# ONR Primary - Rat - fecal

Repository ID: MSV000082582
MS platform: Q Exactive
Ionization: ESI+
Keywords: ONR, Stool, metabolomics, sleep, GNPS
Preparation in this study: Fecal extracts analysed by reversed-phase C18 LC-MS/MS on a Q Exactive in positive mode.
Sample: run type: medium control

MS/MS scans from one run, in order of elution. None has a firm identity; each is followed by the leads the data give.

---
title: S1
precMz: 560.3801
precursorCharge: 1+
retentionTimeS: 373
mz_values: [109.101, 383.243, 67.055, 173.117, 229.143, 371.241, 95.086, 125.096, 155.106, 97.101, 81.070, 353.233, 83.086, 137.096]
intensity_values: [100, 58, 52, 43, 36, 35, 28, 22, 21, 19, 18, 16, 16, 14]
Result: Best ion formula, uncertain: C29H54NO9+.
Annotated peaks: m/z 67.055 C5H7+; m/z 81.070 C6H9+; m/z 83.086 C6H11+; m/z 95.086 C7H11+; m/z 97.101 C7H13+; m/z 109.101 C8H13+; m/z 125.096 C8H13O+; m/z 137.096 C9H13O+; m/z 155.106 C9H15O2+; m/z 173.117 C9H17O3+; m/z 229.143 C12H21O4+; m/z 353.233 C20H33O5+; m/z 383.243 C21H35O6+

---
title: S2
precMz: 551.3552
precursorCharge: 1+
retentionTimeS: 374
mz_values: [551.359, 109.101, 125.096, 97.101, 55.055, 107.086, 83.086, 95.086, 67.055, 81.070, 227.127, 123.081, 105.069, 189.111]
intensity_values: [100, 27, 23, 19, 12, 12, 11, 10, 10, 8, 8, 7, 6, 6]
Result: Low-mass fragments fit 125.096 C8H13O+, 123.081 C8H11O+, 109.101 C8H13+, 107.086 C8H11+, 105.069 C8H9+, 97.101 C7H13+, 95.086 C7H11+, 83.086 C6H11+, 81.070 C6H9+, 67.055 C5H7+, 55.055 C4H7+. No formula scored well. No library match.

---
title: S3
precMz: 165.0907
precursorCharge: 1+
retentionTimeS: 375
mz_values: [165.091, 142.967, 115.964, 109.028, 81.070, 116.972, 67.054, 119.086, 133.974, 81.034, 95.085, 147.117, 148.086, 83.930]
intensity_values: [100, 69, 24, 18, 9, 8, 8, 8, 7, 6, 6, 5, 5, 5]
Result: Composition C10H13O2+; not identified further. A better scan would help confirm this.

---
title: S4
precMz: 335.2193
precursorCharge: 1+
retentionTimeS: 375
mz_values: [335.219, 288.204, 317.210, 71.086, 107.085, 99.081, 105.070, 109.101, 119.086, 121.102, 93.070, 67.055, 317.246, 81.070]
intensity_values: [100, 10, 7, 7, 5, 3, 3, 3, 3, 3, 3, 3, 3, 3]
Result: Best ion formula, uncertain: C18H32NaO4+. The call may need more than this one scan. (p = 0.68).
Annotated peaks: m/z 67.055 C5H7+; m/z 71.086 C5H11+; m/z 81.070 C6H9+; m/z 93.070 C7H9+; m/z 99.081 C6H11O+; m/z 105.070 C8H9+; m/z 107.085 C8H11+; m/z 109.101 C8H13+; m/z 119.086 C9H11+; m/z 121.102 C9H13+; m/z 335.219 C18H32NaO4+ (precursor)

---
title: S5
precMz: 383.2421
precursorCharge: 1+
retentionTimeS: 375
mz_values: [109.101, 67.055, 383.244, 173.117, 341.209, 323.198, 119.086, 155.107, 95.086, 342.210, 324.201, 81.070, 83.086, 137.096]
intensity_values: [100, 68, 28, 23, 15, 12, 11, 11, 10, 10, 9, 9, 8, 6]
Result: Ranked ion formulas (unconfirmed): C21H35O6+, score 0.67. Under C21H35O6+: peaks explained: 173.117 C9H17O3+, 155.107 C9H15O2+, 137.096 C9H13O+, 119.086 C9H11+, 109.101 C8H13+, 95.086 C7H11+, 83.086 C6H11+, 81.070 C6H9+, 67.055 C5H7+. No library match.

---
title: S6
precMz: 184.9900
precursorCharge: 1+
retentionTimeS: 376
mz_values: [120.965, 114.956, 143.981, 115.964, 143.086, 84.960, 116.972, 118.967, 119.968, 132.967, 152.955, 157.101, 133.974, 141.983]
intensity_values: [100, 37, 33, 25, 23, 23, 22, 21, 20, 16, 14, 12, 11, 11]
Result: Likely inorganic or metal-containing ion. (p = 0.80)

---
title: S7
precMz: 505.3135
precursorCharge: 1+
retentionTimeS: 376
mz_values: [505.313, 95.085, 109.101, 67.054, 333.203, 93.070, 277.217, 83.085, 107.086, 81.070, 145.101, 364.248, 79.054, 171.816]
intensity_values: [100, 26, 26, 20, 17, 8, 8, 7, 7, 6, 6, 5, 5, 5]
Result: C24H50KO8+; most likely C24H50O8 as [M+K]+. No structure assigned. This ion alone may not settle the call. (p = 0.71).
Annotated peaks: m/z 67.054 C5H7+; m/z 79.054 C6H7+; m/z 81.070 C6H9+; m/z 83.085 C6H11+; m/z 93.070 C7H9+; m/z 95.085 C7H11+; m/z 107.086 C8H11+; m/z 109.101 C8H13+; m/z 145.101 C11H13+; m/z 505.313 C24H50KO8+ (precursor)

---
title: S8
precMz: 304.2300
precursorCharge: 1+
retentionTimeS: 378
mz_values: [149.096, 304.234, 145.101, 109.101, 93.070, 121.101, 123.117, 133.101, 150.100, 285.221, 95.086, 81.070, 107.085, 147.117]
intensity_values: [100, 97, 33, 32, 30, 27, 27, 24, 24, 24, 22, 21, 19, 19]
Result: Ranked ion formulas (unconfirmed): C16H34NO2S+, score 0.50. Top candidate: [M+H]+ of C16H33NO2S. Under C16H34NO2S+: peaks explained: 149.096 C10H13O+, 147.117 C11H15+, 145.101 C11H13+, 133.101 C10H13+, 123.117 C9H15+, 121.101 C9H13+, 109.101 C8H13+, 107.085 C8H11+, 95.086 C7H11+, 93.070 C7H9+, 81.070 C6H9+. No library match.

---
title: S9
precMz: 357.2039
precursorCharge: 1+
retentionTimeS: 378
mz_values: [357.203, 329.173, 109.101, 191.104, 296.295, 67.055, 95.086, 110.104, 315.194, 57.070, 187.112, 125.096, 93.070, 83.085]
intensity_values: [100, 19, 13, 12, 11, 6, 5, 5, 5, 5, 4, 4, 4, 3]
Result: C20H30NaO4+; most likely C20H30O4 as [M+Na]+. No structure assigned. A better scan would help confirm this. (p = 0.70).
Annotated peaks: m/z 57.070 C4H9+; m/z 67.055 C5H7+; m/z 83.085 C6H11+; m/z 93.070 C7H9+; m/z 95.086 C7H11+; m/z 109.101 C8H13+; m/z 125.096 C8H13O+; m/z 187.112 C13H15O+; m/z 191.104 C10H16NaO2+; m/z 315.194 C20H27O3+; m/z 329.173 C18H26NaO4+; m/z 357.203 C20H30NaO4+ (precursor)

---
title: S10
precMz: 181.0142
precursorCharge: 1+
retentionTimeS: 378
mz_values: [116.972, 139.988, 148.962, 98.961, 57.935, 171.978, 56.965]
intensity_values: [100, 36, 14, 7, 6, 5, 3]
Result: Likely inorganic or metal-containing ion. (p = 0.80)

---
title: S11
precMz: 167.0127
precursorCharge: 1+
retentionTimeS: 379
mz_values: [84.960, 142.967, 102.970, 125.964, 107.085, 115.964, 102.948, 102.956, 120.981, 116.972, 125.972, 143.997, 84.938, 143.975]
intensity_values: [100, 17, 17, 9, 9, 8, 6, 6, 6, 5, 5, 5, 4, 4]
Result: Likely inorganic or metal-containing ion. (p = 0.80)

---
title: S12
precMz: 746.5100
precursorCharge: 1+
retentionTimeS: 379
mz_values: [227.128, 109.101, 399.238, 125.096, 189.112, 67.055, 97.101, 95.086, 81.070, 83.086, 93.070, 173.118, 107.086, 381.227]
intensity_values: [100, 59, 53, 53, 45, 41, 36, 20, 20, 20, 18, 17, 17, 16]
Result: Ranked ion formulas (unconfirmed): C43H73NO7P+, score 0.82. Top candidate: [M+H]+ of C43H72NO7P. Under C43H73NO7P+: main product ions: 227.128 C12H19O4+, 189.112 C9H17O4+, 173.118 C9H17O3+, 125.096 C8H13O+, 109.101 C8H13+, 107.086 C8H11+, 97.101 C7H13+, 95.086 C7H11+, 93.070 C7H9+, 83.086 C6H11+, 81.070 C6H9+, 67.055 C5H7+. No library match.

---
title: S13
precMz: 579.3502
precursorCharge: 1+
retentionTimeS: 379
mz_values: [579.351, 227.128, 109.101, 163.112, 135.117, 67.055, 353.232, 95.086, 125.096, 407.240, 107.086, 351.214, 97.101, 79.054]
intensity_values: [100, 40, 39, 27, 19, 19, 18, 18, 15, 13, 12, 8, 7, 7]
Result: C30H52NaO9+; most likely C30H52O9 as [M+Na]+. No structure assigned. This ion alone may not settle the call. (p = 0.72).
Annotated peaks: m/z 67.055 C5H7+; m/z 79.054 C6H7+; m/z 95.086 C7H11+; m/z 97.101 C7H13+; m/z 107.086 C8H11+; m/z 109.101 C8H13+; m/z 125.096 C8H13O+; m/z 135.117 C10H15+; m/z 163.112 C11H15O+; m/z 227.128 C12H19O4+; m/z 351.214 C18H32NaO5+; m/z 353.232 C20H33O5+; m/z 407.240 C21H36NaO6+; m/z 579.351 C30H52NaO9+ (precursor)

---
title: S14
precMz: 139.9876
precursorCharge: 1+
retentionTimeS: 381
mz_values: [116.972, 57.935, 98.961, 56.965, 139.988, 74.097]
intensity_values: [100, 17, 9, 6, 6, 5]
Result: Likely inorganic or metal-containing ion. (p = 0.80)

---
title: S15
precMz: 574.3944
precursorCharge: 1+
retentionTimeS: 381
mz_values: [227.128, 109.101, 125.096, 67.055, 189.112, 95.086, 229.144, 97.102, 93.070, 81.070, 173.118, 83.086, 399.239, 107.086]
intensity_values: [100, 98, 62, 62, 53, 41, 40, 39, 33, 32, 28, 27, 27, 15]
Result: C30H56NO9+; most likely C30H52O9 as [M+NH4]+. No structure assigned. (p = 0.75).
Annotated peaks: m/z 67.055 C5H7+; m/z 81.070 C6H9+; m/z 83.086 C6H11+; m/z 93.070 C7H9+; m/z 95.086 C7H11+; m/z 97.102 C7H13+; m/z 107.086 C8H11+; m/z 109.101 C8H13+; m/z 125.096 C8H13O+; m/z 173.118 C9H17O3+; m/z 189.112 C9H17O4+; m/z 227.128 C12H19O4+; m/z 229.144 C12H21O4+; m/z 399.239 C21H35O7+

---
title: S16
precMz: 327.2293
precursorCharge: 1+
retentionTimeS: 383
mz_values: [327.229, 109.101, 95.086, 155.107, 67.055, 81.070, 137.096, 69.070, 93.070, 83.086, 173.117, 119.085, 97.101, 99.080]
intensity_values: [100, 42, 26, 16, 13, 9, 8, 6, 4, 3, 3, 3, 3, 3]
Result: Best ion formula, uncertain: C20H32NaO2+. This ion alone may not settle the call. (p = 0.82).
Annotated peaks: m/z 67.055 C5H7+; m/z 69.070 C5H9+; m/z 81.070 C6H9+; m/z 83.086 C6H11+; m/z 93.070 C7H9+; m/z 95.086 C7H11+; m/z 97.101 C7H13+; m/z 99.080 C6H11O+; m/z 109.101 C8H13+; m/z 119.085 C9H11+; m/z 137.096 C9H13O+; m/z 155.107 C9H15O2+; m/z 327.229 C20H32NaO2+ (precursor)

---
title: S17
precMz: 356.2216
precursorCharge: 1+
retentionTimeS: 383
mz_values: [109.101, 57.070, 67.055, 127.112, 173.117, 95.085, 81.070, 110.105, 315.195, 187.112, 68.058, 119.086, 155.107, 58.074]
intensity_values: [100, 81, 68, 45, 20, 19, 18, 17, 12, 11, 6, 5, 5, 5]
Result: Ranked ion formulas (unconfirmed): C22H30NO3+, score 0.87. Top candidate: [M+H]+ of C22H29NO3. Under C22H30NO3+: main product ions: 315.195 C20H27O3+, 187.112 C13H15O+, 173.117 C9H17O3+, 155.107 C9H15O2+, 127.112 C8H15O+, 119.086 C9H11+, 109.101 C8H13+, 95.085 C7H11+, 81.070 C6H9+, 67.055 C5H7+, 57.070 C4H9+. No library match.

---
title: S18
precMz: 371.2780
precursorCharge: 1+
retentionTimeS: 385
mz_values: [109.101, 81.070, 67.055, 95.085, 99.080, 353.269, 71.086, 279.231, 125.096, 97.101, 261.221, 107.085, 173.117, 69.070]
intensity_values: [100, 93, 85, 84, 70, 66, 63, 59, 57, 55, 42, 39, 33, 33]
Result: C21H39O5+; most likely C21H38O5 as [M+H]+. No structure assigned. (p = 0.70).
Annotated peaks: m/z 67.055 C5H7+; m/z 69.070 C5H9+; m/z 71.086 C5H11+; m/z 81.070 C6H9+; m/z 95.085 C7H11+; m/z 97.101 C7H13+; m/z 99.080 C6H11O+; m/z 107.085 C8H11+; m/z 109.101 C8H13+; m/z 125.096 C8H13O+; m/z 173.117 C9H17O3+; m/z 261.221 C18H29O+; m/z 279.231 C18H31O2+; m/z 353.269 C21H37O4+

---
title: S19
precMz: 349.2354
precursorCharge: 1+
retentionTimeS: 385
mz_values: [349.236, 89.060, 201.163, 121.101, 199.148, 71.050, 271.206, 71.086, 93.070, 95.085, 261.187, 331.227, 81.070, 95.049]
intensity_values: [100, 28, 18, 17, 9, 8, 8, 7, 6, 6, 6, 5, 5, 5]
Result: Best ion formula, uncertain: C21H33O4+. A better scan would help confirm this. (p = 0.65).
Annotated peaks: m/z 71.050 C4H7O+; m/z 71.086 C5H11+; m/z 81.070 C6H9+; m/z 93.070 C7H9+; m/z 95.049 C6H7O+; m/z 95.085 C7H11+; m/z 121.101 C9H13+; m/z 199.148 C15H19+; m/z 201.163 C15H21+; m/z 271.206 C19H27O+; m/z 331.227 C21H31O3+; m/z 349.236 C21H33O4+ (precursor)
Structure candidates for C21H32O4 [M+H]+, most likely first: Alfadolone, CC12CC(=O)C3C(CCC4CC(O)CCC43C)C1CCC2C(=O)CO: 0.16; none of these: 0.84

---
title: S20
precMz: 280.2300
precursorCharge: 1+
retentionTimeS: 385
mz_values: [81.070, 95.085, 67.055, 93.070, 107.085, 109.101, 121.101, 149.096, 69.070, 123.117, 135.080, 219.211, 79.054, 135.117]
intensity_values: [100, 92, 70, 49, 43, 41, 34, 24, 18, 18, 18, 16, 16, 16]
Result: Low-mass fragments fit 79.054 C6H7+, 69.070 C5H9+, 67.055 C5H7+. No formula scored well. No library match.

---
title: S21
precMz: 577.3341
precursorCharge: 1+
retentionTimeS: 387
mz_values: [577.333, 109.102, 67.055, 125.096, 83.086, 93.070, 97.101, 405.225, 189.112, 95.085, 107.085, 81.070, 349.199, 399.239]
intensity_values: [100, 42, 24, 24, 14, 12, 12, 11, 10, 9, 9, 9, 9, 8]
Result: Best ion formula, uncertain: C30H50NaO9+. A better scan would help confirm this. (p = 0.71).
Annotated peaks: m/z 67.055 C5H7+; m/z 81.070 C6H9+; m/z 83.086 C6H11+; m/z 93.070 C7H9+; m/z 95.085 C7H11+; m/z 97.101 C7H13+; m/z 107.085 C8H11+; m/z 109.102 C8H13+; m/z 125.096 C8H13O+; m/z 189.112 C9H17O4+; m/z 349.199 C18H30NaO5+; m/z 399.239 C21H35O7+; m/z 405.225 C21H34NaO6+; m/z 577.333 C30H50NaO9+ (precursor)

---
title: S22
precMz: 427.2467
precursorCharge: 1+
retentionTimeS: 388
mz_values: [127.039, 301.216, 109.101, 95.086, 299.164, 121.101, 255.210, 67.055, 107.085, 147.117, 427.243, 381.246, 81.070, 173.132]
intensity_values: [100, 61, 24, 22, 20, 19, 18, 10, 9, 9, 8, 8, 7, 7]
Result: Best ion formula, uncertain: C26H35O5+. (p = 0.55).
Annotated peaks: m/z 67.055 C5H7+; m/z 81.070 C6H9+; m/z 95.086 C7H11+; m/z 107.085 C8H11+; m/z 109.101 C8H13+; m/z 121.101 C9H13+; m/z 127.039 C6H7O3+; m/z 147.117 C11H15+; m/z 173.132 C13H17+; m/z 255.210 C19H27+; m/z 299.164 C19H23O3+; m/z 301.216 C20H29O2+; m/z 427.243 C26H35O5+ (precursor)

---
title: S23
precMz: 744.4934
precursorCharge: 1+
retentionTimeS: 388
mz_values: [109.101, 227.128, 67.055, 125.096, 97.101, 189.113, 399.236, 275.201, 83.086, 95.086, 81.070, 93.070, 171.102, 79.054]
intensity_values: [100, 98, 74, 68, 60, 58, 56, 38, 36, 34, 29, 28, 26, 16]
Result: Low-mass fragments fit 171.102 C9H15O3+, 125.096 C8H13O+, 109.101 C8H13+, 97.101 C7H13+, 95.086 C7H11+, 93.070 C7H9+, 83.086 C6H11+, 81.070 C6H9+, 79.054 C6H7+, 67.055 C5H7+. Ranked ion formulas (unconfirmed): C43H71NO7P+, score 0.27. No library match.

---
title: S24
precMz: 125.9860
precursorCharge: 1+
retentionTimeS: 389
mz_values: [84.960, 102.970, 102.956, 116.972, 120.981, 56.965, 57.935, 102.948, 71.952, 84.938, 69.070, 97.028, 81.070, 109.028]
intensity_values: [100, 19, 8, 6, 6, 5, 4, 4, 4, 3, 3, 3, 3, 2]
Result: Likely inorganic or metal-containing ion. (p = 0.80)

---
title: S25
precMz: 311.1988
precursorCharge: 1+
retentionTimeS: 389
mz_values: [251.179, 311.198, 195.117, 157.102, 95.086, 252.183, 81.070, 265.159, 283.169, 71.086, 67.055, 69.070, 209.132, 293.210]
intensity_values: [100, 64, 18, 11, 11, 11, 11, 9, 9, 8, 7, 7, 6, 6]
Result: Mass differences fit C2H4O2 to 251.179. Low-mass fragments fit 157.102 C12H13+, 95.086 C7H11+, 81.070 C6H9+, 71.086 C5H11+, 69.070 C5H9+, 67.055 C5H7+. Ranked ion formulas (unconfirmed): C21H27O2+, score 0.33. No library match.

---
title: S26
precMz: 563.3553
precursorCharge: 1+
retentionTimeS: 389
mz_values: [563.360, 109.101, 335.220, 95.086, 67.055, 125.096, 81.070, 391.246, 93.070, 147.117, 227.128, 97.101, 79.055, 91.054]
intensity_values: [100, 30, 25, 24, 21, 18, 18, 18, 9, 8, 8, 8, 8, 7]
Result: Low-mass fragments fit 147.117 C11H15+, 125.096 C8H13O+, 109.101 C8H13+, 97.101 C7H13+, 95.086 C7H11+, 93.070 C7H9+, 91.054 C7H7+, 81.070 C6H9+, 79.055 C6H7+, 67.055 C5H7+. Often a marker: 91.054 (benzyl or tropylium); isomers are possible. Ranked ion formulas (unconfirmed): C30H52NaO8+, score 0.13. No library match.

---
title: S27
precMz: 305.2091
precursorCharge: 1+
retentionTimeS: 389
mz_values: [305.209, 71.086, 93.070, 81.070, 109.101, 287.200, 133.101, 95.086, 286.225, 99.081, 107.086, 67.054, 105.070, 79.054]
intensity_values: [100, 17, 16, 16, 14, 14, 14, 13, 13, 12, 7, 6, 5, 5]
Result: Mass differences fit H2O to 287.200. Low-mass fragments fit 109.101 C8H13+, 107.086 C8H11+, 105.070 C8H9+, 99.081 C6H11O+, 95.086 C7H11+, 93.070 C7H9+, 81.070 C6H9+, 79.054 C6H7+, 71.086 C5H11+, 67.054 C5H7+. No formula scored well. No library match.

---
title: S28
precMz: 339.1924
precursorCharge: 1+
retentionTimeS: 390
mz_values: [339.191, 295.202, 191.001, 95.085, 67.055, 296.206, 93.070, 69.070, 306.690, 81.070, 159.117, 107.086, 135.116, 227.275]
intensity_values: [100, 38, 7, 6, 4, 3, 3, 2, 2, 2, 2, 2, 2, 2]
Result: C20H28NaO3+; most likely C20H28O3 as [M+Na]+. No structure assigned. (p = 0.82).
Annotated peaks: m/z 67.055 C5H7+; m/z 69.070 C5H9+; m/z 81.070 C6H9+; m/z 93.070 C7H9+; m/z 95.085 C7H11+; m/z 107.086 C8H11+; m/z 135.116 C10H15+; m/z 159.117 C12H15+; m/z 295.202 C19H28NaO+; m/z 339.191 C20H28NaO3+ (precursor)
Structure candidates for C20H28O3 [M+Na]+, most likely first: Pisiferic acid, CC(C)c1cc2c(cc1O)C1(C(=O)O)CCCC(C)(C)C1CC2: 0.29; none of these: 0.71

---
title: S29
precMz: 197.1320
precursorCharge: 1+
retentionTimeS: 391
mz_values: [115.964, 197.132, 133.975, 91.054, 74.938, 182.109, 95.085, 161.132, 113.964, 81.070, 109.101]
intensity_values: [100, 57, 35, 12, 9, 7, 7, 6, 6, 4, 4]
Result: Best ion formula, uncertain: C15H17+. May be an in-source fragment. Some main peaks are unassigned, so the spectrum may be mixed.
